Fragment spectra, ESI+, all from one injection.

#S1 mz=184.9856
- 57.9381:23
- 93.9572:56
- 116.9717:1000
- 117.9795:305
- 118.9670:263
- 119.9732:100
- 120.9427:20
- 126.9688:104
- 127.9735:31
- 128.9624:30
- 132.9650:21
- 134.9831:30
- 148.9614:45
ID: Likely inorganic or metal-containing ion. Confidence 0.80. It comes off at 715 s.

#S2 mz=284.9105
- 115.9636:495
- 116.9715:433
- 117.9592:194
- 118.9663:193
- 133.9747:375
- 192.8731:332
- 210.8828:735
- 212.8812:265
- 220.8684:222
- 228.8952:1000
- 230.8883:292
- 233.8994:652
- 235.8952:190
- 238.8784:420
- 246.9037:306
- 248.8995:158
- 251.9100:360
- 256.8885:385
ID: Likely inorganic or metal-containing ion. Confidence 0.80. It comes off at 694 s.

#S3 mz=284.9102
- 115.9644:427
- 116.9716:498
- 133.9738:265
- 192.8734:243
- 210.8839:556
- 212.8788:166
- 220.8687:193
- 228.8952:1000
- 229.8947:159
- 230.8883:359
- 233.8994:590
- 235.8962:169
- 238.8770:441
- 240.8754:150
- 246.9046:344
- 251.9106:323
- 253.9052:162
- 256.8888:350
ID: Likely inorganic or metal-containing ion. Confidence 0.80. It comes off at 630 s.

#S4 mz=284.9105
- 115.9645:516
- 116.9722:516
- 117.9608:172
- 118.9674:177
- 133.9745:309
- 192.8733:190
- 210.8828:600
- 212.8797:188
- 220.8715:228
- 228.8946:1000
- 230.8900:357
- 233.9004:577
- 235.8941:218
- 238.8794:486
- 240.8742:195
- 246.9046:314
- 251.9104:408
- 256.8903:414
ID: Likely inorganic or metal-containing ion. Confidence 0.80. It comes off at 664 s.

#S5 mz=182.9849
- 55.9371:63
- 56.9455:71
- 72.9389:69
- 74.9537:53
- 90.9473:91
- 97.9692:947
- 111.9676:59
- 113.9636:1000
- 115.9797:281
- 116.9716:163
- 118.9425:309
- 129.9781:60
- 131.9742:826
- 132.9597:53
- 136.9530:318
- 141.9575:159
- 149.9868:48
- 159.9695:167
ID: Likely inorganic or metal-containing ion. Confidence 0.80. It comes off at 746 s.

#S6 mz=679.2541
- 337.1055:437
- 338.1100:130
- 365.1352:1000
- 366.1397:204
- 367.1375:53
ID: Formula candidates: C40H39O10+, score 0.16. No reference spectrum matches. It comes off at 637 s.

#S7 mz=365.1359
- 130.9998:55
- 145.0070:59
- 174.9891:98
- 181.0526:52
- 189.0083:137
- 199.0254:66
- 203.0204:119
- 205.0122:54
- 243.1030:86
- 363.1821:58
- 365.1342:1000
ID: Tentative composition C20H22NaO5+. This scan alone may not settle the call. It comes off at 616 s.

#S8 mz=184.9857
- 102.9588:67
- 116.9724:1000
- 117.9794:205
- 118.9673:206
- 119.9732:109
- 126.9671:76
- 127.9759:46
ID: Likely inorganic or metal-containing ion. Confidence 0.80. It comes off at 611 s.

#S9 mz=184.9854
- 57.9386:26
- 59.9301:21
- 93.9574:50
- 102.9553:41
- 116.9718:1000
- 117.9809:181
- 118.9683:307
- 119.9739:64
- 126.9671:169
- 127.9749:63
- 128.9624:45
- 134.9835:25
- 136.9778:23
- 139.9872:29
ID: Likely inorganic or metal-containing ion. Confidence 0.80. It comes off at 707 s.

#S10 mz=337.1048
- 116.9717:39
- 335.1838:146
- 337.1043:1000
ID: Tentative composition C27H13+. May be an in-source fragment. It comes off at 705 s.

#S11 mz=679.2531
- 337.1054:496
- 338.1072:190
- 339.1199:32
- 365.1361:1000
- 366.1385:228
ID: Formula candidates: C40H39O10+, score 0.13. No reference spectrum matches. It comes off at 636 s.

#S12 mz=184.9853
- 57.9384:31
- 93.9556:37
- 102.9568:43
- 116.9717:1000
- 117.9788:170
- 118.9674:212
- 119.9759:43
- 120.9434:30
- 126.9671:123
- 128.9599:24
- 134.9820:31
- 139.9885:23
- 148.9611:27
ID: Likely inorganic or metal-containing ion. Confidence 0.80. It comes off at 675 s.

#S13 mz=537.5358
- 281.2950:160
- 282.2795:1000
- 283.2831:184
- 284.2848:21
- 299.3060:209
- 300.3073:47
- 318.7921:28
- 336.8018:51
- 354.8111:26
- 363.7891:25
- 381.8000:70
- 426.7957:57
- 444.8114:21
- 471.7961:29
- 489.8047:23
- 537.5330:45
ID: [M+H]+ of C34H68N2O2; a weak lead is N-[2-(hexadecanoylamino)ethyl]hexadecanamide, CCCCCCCCCCCCCCCC(=O)NCCNC(=O)CCCCCCCCCCCCCCC or something close to it. Likely class: Fatty Acyls. Confidence 0.66. It comes off at 677 s.
Chance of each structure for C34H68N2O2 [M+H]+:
  66% N-[2-(hexadecanoylamino)ethyl]hexadecanamide, CCCCCCCCCCCCCCCC(=O)NCCNC(=O)CCCCCCCCCCCCCCC
  34% other
Peak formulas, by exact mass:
  m/z 281.2950 C18H37N2+
  m/z 282.2795 C18H36NO+
  m/z 299.3060 C18H39N2O+
  m/z 537.5330 C34H69N2O2+ (precursor)

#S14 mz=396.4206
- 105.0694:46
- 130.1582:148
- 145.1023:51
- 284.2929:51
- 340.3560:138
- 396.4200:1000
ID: Ion C26H54NO+, likely [M+H]+ of C26H53NO; structure open. Likely class: Fatty Acyls. Confidence 0.72. It comes off at 647 s.
Chance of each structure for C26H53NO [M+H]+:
  42% N,N-dibutyloctadecanamide, CCCCCCCCCCCCCCCCCC(=O)N(CCCC)CCCC
  21% N,N-bis(2-methylpropyl)octadecanamide, CCCCCCCCCCCCCCCCCC(=O)N(CC(C)C)CC(C)C
  10% 16-methyl-N-octylheptadecanamide, CCCCCCCCNC(=O)CCCCCCCCCCCCCCC(C)C
  5% N-octyloctadecanamide, CCCCCCCCCCCCCCCCCC(=O)NCCCCCCCC
  22% other
Peak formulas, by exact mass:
  m/z 130.1582 C8H20N+
  m/z 284.2929 C18H38NO+
  m/z 340.3560 C22H46NO+ (C4H8 lost)
  m/z 396.4200 C26H54NO+ (precursor)

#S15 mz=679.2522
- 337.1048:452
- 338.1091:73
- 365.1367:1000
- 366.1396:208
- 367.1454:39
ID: Formula candidates: C40H39O10+, score 0.16. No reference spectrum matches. It comes off at 627 s.

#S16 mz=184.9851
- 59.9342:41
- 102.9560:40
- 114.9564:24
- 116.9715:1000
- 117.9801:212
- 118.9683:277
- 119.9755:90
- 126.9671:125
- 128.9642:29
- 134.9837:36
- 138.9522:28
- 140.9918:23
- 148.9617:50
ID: Likely inorganic or metal-containing ion. Confidence 0.80. It comes off at 642 s.

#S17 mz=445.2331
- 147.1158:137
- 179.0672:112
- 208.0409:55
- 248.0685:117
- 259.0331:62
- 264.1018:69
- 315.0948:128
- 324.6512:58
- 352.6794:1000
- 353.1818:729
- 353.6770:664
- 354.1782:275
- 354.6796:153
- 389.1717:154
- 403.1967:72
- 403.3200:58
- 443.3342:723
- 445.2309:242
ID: Tentative composition C20H39NaO7P+. This scan alone may not settle the call. Much of the strong signal is not assigned to this ion. It comes off at 681 s.

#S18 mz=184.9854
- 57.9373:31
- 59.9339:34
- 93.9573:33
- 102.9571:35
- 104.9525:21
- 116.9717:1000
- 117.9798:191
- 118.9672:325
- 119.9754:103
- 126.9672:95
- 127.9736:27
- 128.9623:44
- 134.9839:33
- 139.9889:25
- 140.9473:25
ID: Likely inorganic or metal-containing ion. Confidence 0.80. It comes off at 713 s.

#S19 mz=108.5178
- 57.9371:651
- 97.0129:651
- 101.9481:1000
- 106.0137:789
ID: Likely inorganic or metal-containing ion. This scan alone may not settle the call. Confidence 0.78. It comes off at 729 s.

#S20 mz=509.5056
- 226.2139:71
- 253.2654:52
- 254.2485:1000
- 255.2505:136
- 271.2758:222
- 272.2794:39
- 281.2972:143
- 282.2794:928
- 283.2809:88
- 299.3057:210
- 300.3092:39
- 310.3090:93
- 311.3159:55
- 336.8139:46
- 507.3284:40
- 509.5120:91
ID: [M+H]+ of C32H64N2O2; a weak lead is N-[2-(tetradecanoylamino)ethyl]hexadecanamide, CCCCCCCCCCCCCCCC(=O)NCCNC(=O)CCCCCCCCCCCCC or something close to it. Likely class: Fatty Acyls. Confidence 0.50. It comes off at 636 s.
Chance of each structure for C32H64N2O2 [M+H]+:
  50% N-[2-(tetradecanoylamino)ethyl]hexadecanamide, CCCCCCCCCCCCCCCC(=O)NCCNC(=O)CCCCCCCCCCCCC
  50% other
Peak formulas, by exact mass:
  m/z 253.2654 C16H33N2+
  m/z 254.2485 C16H32NO+
  m/z 271.2758 C16H35N2O+
  m/z 281.2972 C18H37N2+
  m/z 282.2794 C18H36NO+
  m/z 299.3057 C18H39N2O+
  m/z 310.3090 C20H40NO+

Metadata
MS platform: maXis
Method: C18 RP-UPLC maXis Impact positive mode
Run type: blank
